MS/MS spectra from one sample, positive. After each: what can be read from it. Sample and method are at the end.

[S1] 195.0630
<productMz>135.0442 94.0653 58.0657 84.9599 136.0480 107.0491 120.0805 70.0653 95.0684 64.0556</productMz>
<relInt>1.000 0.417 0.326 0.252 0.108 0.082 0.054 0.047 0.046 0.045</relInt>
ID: Tentative composition C8H12NaO4+. Another ion of the same compound would help confirm this. RT 40 s.

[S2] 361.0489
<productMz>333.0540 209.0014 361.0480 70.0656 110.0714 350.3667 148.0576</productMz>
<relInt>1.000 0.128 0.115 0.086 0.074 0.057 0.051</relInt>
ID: Losses from the precursor: CO to 333.0540. By mass alone: 110.0714 C5H8N3+, 70.0656 C4H8N+. RT 84 s.

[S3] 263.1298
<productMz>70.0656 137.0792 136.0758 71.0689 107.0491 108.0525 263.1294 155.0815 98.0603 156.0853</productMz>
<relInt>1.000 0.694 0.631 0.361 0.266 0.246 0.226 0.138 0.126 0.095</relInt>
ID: By mass alone: 107.0491 C7H7O+, 70.0656 C4H8N+. Often a marker: 70.0656 (proline immonium); isomers are possible. RT 90 s.

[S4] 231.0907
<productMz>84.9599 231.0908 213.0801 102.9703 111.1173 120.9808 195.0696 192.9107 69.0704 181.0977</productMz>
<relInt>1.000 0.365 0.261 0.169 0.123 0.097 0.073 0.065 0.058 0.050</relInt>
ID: Probably not a sample metabolite as such: calcium adduct ion, CaC9H19O4+. RT 135 s.

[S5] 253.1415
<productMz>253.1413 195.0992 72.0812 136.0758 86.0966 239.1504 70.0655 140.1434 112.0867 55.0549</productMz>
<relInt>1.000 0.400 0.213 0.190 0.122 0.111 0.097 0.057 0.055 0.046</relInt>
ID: By mass alone: 112.0867 C5H10N3+, 86.0966 C5H12N+, 72.0812 C4H10N+, 70.0655 C4H8N+. Often a marker: 86.0966 (leucine or isoleucine immonium), 70.0655 (proline immonium); isomers are possible. Candidate ion formulas, none certain: C10H17N6O2+ 0.21. RT 144 s.

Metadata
Species: Pseudomonas psychrophila
Acquired on: Q Exactive
Preparation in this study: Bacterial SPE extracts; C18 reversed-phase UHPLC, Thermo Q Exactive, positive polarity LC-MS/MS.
Method: C18 RP, positive, Q Exactive
Title: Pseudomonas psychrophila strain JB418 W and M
Keywords: bacteria, cheese culture
